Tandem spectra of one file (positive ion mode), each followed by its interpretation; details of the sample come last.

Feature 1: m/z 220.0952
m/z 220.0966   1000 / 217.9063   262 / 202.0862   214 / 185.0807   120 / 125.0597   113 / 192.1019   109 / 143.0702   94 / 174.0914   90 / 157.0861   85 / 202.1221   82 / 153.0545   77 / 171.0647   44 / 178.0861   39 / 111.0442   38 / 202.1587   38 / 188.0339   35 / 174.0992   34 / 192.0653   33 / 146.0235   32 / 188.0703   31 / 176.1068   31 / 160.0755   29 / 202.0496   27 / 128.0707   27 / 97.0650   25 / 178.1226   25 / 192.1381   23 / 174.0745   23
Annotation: Precursor loses H2O to 202.0862, CO to 192.1019, C2H2O to 178.0861, CH2O2 to 174.0914. Small ions: 160.0755 C10H10NO+, 157.0861 C8H13O3+, 153.0545 C8H9O3+, 143.0702 C7H11O3+, 128.0707 C6H10NO2+, 125.0597 C7H9O2+, 111.0442 C6H7O2+, 97.0650 C6H9O+. Elutes at 3.8 min.

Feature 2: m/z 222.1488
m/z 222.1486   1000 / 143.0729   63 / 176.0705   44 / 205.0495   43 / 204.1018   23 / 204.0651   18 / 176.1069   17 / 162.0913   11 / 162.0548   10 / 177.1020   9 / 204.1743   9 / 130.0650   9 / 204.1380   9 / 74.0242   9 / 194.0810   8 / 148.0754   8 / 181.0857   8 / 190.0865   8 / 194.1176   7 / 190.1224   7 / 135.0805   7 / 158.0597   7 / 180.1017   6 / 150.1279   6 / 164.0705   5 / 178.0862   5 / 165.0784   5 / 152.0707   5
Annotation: Ion formula C13H20NO2+; adduct and structure open. Elutes at 3.7 min.

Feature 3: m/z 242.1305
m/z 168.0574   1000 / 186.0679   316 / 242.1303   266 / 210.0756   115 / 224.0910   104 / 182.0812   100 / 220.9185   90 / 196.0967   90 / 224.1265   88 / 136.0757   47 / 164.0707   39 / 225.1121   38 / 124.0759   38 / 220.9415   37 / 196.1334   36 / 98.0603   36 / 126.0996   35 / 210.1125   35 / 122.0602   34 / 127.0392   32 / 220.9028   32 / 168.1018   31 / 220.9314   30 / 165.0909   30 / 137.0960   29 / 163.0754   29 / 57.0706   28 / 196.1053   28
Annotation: [M+H]+ of C13H20ClNO; a weak lead is threo-Dihydrobupropion, CC(NC(C)(C)C)C(O)c1cccc(Cl)c1 or something close to it. Elutes at 3.8 min.
Annotated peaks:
136.0757 = C8H10NO+
168.0574 = C9H11ClN+
186.0679 = C9H13ClNO+
242.1303 = C13H21ClNO+ (precursor)
Structure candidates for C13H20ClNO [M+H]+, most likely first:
threo-Dihydrobupropion, CC(NC(C)(C)C)C(O)c1cccc(Cl)c1: 0.43
none of these: 0.57

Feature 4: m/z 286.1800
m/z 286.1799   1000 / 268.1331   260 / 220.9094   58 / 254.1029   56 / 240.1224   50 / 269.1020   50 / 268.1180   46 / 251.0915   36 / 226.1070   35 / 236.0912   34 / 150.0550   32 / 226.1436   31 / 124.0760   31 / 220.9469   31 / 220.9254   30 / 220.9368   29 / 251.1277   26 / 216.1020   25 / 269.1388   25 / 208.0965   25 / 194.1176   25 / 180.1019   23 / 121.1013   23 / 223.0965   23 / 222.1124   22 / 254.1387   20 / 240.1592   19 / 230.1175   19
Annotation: Small ions: 124.0760 C7H10NO+, 121.1013 C9H13+. Elutes at 4.0 min.

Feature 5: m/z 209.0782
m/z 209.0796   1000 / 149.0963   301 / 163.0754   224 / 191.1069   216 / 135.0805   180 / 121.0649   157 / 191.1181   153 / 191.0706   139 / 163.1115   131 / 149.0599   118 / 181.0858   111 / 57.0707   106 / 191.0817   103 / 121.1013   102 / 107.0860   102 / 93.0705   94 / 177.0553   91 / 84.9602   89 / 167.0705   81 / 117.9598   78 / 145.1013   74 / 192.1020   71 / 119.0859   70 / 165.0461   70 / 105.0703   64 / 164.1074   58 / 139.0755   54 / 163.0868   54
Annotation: Ion formula probably C9H14NaO4+. Elutes at 3.6 min.

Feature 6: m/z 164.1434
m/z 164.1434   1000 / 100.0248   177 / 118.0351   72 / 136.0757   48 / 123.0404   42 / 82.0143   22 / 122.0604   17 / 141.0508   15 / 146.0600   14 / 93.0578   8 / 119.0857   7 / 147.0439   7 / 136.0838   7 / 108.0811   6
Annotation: Unassigned. Elutes at 3.7 min.

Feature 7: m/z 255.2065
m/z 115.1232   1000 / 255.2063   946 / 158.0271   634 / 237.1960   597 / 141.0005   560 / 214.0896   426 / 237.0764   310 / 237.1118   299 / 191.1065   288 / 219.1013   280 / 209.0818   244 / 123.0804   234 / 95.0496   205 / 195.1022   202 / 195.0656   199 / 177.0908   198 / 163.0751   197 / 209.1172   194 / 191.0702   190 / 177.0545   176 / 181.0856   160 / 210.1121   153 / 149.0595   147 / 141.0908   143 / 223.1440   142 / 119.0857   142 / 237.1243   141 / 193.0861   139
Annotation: Ion formula probably C14H27N2O2+. Elutes at 3.7 min.

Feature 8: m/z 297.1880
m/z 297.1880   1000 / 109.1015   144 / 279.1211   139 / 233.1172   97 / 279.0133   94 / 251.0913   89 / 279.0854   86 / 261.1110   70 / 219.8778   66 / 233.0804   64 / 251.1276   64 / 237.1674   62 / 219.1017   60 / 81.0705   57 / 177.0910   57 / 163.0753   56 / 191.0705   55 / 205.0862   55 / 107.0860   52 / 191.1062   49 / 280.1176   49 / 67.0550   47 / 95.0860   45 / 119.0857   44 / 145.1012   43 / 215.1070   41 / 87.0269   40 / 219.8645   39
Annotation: Precursor loses C2H4O2 to 237.1674. Small ions: 119.0857 C9H11+, 109.1015 C8H13+, 107.0860 C8H11+, 95.0860 C7H11+, 81.0705 C6H9+. Elutes at 3.9 min.

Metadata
Study organism: Synechococcus and Environmental
MS platform: Q-Exactive HF
Preparation in this study: DOM extracted on PPL solid phase; LC-MS/MS on Q-Exactive HF in positive mode, data-dependent MS2.
Study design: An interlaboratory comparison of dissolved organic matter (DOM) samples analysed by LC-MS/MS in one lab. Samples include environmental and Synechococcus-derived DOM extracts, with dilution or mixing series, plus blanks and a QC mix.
Method: Q-Exactive HF, positive mode, MS2
Data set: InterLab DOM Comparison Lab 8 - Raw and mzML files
Keywords: InterLab DOM Samples
